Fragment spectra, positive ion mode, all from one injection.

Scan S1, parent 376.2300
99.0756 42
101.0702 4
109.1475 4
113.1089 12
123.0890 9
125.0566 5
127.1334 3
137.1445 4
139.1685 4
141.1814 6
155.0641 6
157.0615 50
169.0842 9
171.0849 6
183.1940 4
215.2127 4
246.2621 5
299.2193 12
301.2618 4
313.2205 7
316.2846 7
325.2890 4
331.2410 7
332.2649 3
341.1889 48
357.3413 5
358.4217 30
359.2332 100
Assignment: Tentative composition C18H34NO7+. A better scan would help confirm this. Eluted at 3.1 min.

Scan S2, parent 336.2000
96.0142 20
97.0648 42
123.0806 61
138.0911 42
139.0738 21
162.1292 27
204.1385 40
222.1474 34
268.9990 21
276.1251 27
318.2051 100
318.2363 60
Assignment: Tentative composition C15H30NO7+. This ion alone may not settle the call. Eluted at 3.1 min.

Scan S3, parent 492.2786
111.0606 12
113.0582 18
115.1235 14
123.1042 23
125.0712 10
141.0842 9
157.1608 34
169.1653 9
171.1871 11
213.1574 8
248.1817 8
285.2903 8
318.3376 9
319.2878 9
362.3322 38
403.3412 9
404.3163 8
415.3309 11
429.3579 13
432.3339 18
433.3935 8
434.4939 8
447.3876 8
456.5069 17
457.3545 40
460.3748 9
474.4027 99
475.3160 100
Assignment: Composition C23H42NO10+; not identified further. A better scan would help confirm this. Some main peaks are unassigned, so the spectrum may be mixed. Eluted at 3.1 min.

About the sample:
Source: Homo sapiens
Mass spectrometer: LTQ Velos ETD
Study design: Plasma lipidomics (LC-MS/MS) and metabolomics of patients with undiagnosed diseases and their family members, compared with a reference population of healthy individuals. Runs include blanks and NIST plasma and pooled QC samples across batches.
Material: blood plasma
Method: LC-MS/MS lipidomics, positive mode
Project: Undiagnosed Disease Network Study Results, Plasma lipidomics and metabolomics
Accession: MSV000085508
